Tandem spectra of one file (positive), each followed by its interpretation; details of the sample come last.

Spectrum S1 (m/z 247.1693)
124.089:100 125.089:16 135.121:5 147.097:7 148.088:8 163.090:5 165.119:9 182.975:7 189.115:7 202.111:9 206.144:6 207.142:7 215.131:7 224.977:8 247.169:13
The ion is C12H19N6+. This scan alone may not settle the call. Estimated probability 0.95. Observed at 468 s.
Peak assignments: 247.169 precursor; 202.111 C10H12N5+ (C2H7N lost); 189.115 C10H13N4+ (C2H6N2 lost); 148.088 C8H10N3+ (C4H9N3 lost); 124.089 C6H10N3+

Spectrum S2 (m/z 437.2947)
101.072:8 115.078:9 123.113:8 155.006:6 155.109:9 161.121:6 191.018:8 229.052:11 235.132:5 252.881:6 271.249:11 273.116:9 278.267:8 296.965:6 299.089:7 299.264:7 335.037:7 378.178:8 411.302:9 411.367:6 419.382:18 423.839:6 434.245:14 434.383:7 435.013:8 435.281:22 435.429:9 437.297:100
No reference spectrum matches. Formula: undetermined. Fragments with one fitting formula: 155.109 C9H15O2+, 101.072 C4H9N2O+. Observed at 469 s.

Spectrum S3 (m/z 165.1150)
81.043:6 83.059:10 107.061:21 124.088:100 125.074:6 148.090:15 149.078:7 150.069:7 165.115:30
Ion formula probably C8H13N4+. This scan alone may not settle the call. Estimated probability 0.89. Observed at 469 s.
Peak assignments: 165.115 precursor; 124.088 C6H10N3+ (C2H3N lost); 107.061 C6H7N2+ (C2H6N2 lost)

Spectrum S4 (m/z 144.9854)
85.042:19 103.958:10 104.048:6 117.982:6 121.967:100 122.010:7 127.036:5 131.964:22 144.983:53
Ion formula probably C5H2N2NaS+. This scan alone may not settle the call. Some main peaks are unassigned, so the spectrum may be mixed. Observed at 472 s.

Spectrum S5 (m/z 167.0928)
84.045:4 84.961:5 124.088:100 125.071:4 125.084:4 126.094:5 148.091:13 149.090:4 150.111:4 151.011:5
Ion formula probably C7H11N4O+. This scan alone may not settle the call. Estimated probability 0.79. Observed at 472 s.
Peak assignments: 125.084 C5H9N4+ (C2H2O lost); 124.088 C6H10N3+ (HNCO lost); 84.045 C4H6NO+ (C3H5N3 lost)
Chance of each structure for C7H10N4O [M+H]+: (2,6-dimethylpyrimidin-4-yl)urea, Cc1cc(NC(N)=O)nc(C)n1 (18%); something else (82%)

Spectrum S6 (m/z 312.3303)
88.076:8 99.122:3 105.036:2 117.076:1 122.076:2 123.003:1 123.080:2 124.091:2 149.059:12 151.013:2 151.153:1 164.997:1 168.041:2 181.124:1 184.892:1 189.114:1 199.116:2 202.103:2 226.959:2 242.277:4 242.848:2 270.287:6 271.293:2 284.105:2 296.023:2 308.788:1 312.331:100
Ion formula probably C20H42NO+. This scan alone may not settle the call. Observed at 475 s.

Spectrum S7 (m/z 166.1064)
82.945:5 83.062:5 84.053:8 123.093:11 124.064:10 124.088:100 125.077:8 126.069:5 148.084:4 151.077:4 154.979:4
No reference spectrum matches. Formula: undetermined. Fragments with one fitting formula: 83.062 C4H7N2+. Observed at 476 s.

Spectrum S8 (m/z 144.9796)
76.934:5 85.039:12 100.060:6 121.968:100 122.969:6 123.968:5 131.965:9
Reads as inorganic or metal-containing ion. This scan alone may not settle the call. Estimated probability 0.72. Observed at 478 s.

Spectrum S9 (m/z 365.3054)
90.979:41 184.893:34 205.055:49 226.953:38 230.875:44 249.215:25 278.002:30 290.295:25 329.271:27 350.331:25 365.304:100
The ion is C21H42NaO3+. Another ion of the same compound would help confirm this. Observed at 479 s.

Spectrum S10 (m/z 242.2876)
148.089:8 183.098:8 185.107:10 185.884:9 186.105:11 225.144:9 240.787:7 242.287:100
Ion formula probably C16H36N+. This scan alone may not settle the call. Observed at 483 s.

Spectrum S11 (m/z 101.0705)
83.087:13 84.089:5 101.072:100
Ion formula probably C4H9N2O+. This scan alone may not settle the call. Observed at 486 s.

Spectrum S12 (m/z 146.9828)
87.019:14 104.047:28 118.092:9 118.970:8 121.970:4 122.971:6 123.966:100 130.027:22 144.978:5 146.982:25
Reads as inorganic or metal-containing ion. This scan alone may not settle the call. Estimated probability 0.68. Observed at 490 s.

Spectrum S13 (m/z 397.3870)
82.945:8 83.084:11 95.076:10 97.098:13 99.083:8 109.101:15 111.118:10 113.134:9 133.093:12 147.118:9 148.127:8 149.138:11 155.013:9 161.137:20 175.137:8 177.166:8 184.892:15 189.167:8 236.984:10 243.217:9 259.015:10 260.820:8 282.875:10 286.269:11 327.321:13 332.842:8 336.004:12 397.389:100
Ion formula probably C29H49+. This scan alone may not settle the call. Observed at 491 s.

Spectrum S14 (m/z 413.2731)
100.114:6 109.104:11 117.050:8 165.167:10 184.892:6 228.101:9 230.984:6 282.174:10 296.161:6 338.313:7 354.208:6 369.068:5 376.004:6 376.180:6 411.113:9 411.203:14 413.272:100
Ion formula probably C24H38NaO4+. This scan alone may not settle the call. Observed at 491 s.

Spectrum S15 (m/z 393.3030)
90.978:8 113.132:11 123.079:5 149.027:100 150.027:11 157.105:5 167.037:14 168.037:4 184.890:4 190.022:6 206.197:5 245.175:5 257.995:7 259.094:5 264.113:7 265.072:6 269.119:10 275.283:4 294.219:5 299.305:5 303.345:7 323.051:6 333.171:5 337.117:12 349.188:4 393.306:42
Ion formula probably C24H41O4+. This scan alone may not settle the call. Some main peaks are unassigned, so the spectrum may be mixed. Observed at 491 s.

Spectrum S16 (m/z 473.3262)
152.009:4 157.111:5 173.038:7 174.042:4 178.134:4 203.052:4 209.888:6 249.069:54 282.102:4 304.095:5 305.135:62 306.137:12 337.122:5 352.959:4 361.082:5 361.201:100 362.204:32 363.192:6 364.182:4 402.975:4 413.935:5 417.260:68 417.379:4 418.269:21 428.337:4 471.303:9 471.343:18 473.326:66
Ion formula probably C29H45O5+. This scan alone may not settle the call. Observed at 493 s.

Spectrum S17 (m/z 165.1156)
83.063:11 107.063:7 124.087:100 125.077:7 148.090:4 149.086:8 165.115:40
Ion formula probably C8H13N4+. This scan alone may not settle the call. Estimated probability 0.88. Observed at 493 s.
Peak assignments: 165.115 precursor; 124.087 C6H10N3+ (C2H3N lost)

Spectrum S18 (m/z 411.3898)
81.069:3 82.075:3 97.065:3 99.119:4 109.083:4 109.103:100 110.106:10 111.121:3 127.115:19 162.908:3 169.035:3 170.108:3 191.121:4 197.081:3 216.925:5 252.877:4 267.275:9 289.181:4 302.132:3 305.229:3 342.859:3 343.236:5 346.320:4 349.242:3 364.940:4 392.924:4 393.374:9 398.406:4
The ion is C26H51O3+. This scan alone may not settle the call. Estimated probability 0.92. Observed at 494 s.
Peak assignments: 393.374 C26H49O2+ (H2O lost); 109.103 C8H13+

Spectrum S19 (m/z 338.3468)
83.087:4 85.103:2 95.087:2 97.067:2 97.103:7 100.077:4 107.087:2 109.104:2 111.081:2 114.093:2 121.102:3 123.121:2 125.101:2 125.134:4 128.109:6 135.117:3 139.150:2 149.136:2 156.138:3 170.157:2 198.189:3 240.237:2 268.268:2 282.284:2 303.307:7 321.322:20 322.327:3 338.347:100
The ion is C22H44NO+. This scan alone may not settle the call. Estimated probability 0.96. Observed at 494 s.
Peak assignments: 338.347 precursor; 303.307 C22H39+ (H2O + NH3 lost); 268.268 C17H34NO+ (C5H10 lost); 198.189 C12H24NO+; 156.138 C9H18NO+; 139.150 C10H19+; 135.117 C10H15+; 128.109 C7H14NO+; 125.134 C9H17+; 121.102 C9H13+; 114.093 C6H12NO+; 111.081 C7H11O+; 107.087 C8H11+; 100.077 C5H10NO+; 97.103 C7H13+; 95.087 C7H11+; 85.103 C6H13+; 83.087 C6H11+

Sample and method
Source: Homo sapiens
MS platform: impact
Preparation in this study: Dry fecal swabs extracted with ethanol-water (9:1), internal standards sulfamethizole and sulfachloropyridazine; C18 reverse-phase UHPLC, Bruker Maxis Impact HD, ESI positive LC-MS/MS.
Extract: ethanol-water (9:1)
Material: feces
Method: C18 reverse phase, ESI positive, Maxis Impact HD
Clinical group: healthy
Time: day 12
Study: Malawi Legume Study
Keywords: Stool, metabolomics
